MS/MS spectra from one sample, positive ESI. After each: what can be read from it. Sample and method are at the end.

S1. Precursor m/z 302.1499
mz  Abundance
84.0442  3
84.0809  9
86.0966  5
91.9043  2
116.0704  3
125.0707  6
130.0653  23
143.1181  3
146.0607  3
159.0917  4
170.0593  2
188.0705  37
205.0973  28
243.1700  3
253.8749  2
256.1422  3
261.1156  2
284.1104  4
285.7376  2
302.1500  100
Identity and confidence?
Tentatively prolyltryptophan, O=C(O)C(Cc1c[nH]c2ccccc12)NC(=O)C1CCCN1 or a related isomer (C16H19N3O3, [M+H]+). Likely class: Carboxylic acids and derivatives. Estimated probability 0.67. Elutes at 1.9 min.
Assigned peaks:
84.0442 = C4H6NO+
84.0809 = C5H10N+
86.0966 = C5H12N+
116.0704 = C5H10NO2+
125.0707 = C6H9N2O+
130.0653 = C9H8N+
143.1181 = C7H15N2O+
146.0607 = C9H8NO+
159.0917 = C10H11N2+
170.0593 = C11H8NO+
188.0705 = C11H10NO2+
205.0973 = C11H13N2O2+
302.1500 = C16H20N3O3+ (precursor)
Candidates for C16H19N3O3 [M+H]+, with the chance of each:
0.67 prolyltryptophan, O=C(O)C(Cc1c[nH]c2ccccc12)NC(=O)C1CCCN1
0.33 not listed

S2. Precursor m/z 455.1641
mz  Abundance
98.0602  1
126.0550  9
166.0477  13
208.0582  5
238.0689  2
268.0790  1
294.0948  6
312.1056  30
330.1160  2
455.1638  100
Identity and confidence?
Ion formula probably C18H28N2NaO10+. Estimated probability 0.66. Elutes at 1.9 min.
Assigned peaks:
98.0602 = C5H8NO+
126.0550 = C6H8NO2+
166.0477 = C6H9NNaO3+
208.0582 = C8H11NNaO4+
238.0689 = C9H13NNaO5+
268.0790 = C10H15NNaO6+
294.0948 = C12H17NNaO6+
312.1056 = C12H19NNaO7+
330.1160 = C12H21NNaO8+
455.1638 = C18H28N2NaO10+ (precursor)
Candidates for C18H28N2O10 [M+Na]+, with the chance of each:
0.13 O=C(CN1CCCC1=O)OCC(O)C(O)C(O)C(O)COC(=O)CN1CCCC1=O (in silico)
0.87 not listed

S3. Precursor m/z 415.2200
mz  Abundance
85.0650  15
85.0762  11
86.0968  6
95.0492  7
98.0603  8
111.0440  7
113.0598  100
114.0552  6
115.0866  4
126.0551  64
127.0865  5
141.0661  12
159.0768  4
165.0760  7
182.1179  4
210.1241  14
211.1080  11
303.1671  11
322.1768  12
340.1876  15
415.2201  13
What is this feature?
Ion formula probably C18H31N4O7+. A better scan would help confirm this. Estimated probability 0.71. Elutes at 1.9 min.
Assigned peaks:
85.0650 = C5H9O+
85.0762 = C4H9N2+
86.0968 = C5H12N+
95.0492 = C6H7O+
98.0603 = C5H8NO+
111.0440 = C6H7O2+
113.0598 = C6H9O2+
114.0552 = C5H8NO2+
115.0866 = C5H11N2O+
126.0551 = C6H8NO2+
127.0865 = C6H11N2O+
141.0661 = C6H9N2O2+
159.0768 = C6H11N2O3+
165.0760 = C6H13O5+
182.1179 = C10H16NO2+
210.1241 = C10H16N3O2+
211.1080 = C10H15N2O3+
303.1671 = C12H23N4O5+
322.1768 = C16H24N3O4+
340.1876 = C16H26N3O5+
415.2201 = C18H31N4O7+ (precursor)

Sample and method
Organism or sample type: Bacillus subtilis
Acquired on: Q Exactive
Study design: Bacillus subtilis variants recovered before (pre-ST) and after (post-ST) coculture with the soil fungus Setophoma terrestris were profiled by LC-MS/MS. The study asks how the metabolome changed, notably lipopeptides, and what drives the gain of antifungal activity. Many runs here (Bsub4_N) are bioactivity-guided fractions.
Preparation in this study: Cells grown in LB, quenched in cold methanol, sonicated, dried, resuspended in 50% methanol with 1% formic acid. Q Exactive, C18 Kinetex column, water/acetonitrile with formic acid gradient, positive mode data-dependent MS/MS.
Project: Bacillus-Fungus interaction IV
Tags: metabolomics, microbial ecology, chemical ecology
